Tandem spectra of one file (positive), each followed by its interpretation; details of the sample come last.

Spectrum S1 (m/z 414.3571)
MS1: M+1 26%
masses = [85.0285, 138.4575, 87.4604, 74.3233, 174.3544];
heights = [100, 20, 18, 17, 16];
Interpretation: Composition C24H48NO4+; not identified further. A better scan would help confirm this. (p = 0.97). It comes off at 1.0 min. CE 50.
Peak assignments: 85.0285 C4H5O2+

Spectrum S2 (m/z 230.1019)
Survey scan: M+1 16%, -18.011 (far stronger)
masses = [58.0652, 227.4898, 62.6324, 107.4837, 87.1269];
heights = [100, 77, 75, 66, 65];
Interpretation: Composition C10H16NO5+; not identified further. Another ion of the same compound would help confirm this. Much of the strong signal is not assigned to this ion. It comes off at 1.4 min. CE 50.

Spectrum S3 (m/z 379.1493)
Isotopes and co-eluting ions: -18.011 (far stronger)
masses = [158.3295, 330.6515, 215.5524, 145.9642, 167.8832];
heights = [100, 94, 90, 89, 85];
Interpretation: Tentative composition C18H23N2O7+. Another ion of the same compound would help confirm this. Much of the strong signal is not assigned to this ion. It comes off at 1.6 min. CE 50.

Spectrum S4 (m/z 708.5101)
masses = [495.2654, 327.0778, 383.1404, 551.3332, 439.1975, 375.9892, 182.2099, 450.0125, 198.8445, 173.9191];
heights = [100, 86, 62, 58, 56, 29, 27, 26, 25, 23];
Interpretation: Tentative formulas, best first: C44H71NO4P+ (35% of fragment height). The spectrum may be mixed. It comes off at 1.9 min. CE 50.

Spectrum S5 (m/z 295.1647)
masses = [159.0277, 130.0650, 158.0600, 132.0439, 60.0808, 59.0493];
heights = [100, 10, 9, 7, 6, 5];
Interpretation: By mass alone: 132.0439 C8H6NO+, 130.0650 C9H8N+, 60.0808 C3H10N+, 59.0493 C3H7O+. The spectrum may be mixed. It comes off at 2.6 min. CE 50.

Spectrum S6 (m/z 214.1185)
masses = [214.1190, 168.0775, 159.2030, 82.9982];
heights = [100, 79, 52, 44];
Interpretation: Tentative composition C9H16N3O3+. A better scan would help confirm this. The spectrum may be mixed. It comes off at 3.0 min. CE 50.

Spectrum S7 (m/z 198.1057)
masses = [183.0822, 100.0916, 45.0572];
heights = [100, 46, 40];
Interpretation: Tentative composition C9H16N3S+. (p = 0.51) The spectrum may be mixed. It comes off at 3.6 min. CE 50.
Peak assignments: 183.0822 C8H13N3S+•

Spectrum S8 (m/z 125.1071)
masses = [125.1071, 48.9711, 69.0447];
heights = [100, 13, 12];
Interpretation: Tentative composition C7H13N2+. Another ion of the same compound would help confirm this. It comes off at 4.4 min. CE 50.

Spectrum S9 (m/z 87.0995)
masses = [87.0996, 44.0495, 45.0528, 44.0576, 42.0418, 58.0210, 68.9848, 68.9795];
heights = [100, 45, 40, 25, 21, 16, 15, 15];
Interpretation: Composition C5H12N+; not identified further. The selected precursor is its M+1 isotope peak. It comes off at 5.1 min. CE 50.

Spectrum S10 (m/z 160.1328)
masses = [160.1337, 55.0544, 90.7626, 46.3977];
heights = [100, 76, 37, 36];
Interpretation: Composition C8H18NO2+; not identified further. A better scan would help confirm this. (p = 0.98). It comes off at 5.9 min. CE 50.
Peak assignments: 55.0544 C4H7+; 160.1337 C8H18NO2+ precursor

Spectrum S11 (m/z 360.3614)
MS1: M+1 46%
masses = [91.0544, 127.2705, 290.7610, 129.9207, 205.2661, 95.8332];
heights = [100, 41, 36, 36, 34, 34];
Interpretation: Tentative composition C25H46N+. Much of the strong signal is not assigned to this ion. It comes off at 6.5 min. CE 50.

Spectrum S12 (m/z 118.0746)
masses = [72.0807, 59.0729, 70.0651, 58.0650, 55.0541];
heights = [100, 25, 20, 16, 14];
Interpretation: By mass alone: 72.0807 C4H10N+, 70.0651 C4H8N+, 58.0650 C3H8N+, 55.0541 C4H7+. The spectrum may be mixed. It comes off at 7.1 min. CE 50.

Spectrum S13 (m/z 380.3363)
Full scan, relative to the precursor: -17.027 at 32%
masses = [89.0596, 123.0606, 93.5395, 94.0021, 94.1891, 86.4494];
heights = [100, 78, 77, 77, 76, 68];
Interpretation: Tentatively 3,6,9,12-Tetraoxatetracosan-1-ol, CCCCCCCCCCCCOCCOCCOCCOCCO or a related isomer (C20H42O5, [M+NH4]+). Much of the strong signal is not assigned to this ion. It comes off at 7.3 min. CE 50.

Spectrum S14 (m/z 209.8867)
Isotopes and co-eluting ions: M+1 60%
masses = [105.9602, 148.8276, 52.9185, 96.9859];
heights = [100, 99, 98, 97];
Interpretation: Reads as inorganic or metal-containing ion. (p = 0.65). It comes off at 7.7 min. CE 50.

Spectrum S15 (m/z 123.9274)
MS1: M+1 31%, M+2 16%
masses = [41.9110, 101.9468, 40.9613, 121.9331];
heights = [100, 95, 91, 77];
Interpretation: Reads as inorganic or metal-containing ion. (p = 0.65). It comes off at 7.7 min. CE 50.

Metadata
Organism: Homo sapiens (uninfected)
Acquired on: Thermo Orbitrap Exploris 240
Time: 8 h
Health: uninfected
Dose: 41 µM
Material: red blood cells
This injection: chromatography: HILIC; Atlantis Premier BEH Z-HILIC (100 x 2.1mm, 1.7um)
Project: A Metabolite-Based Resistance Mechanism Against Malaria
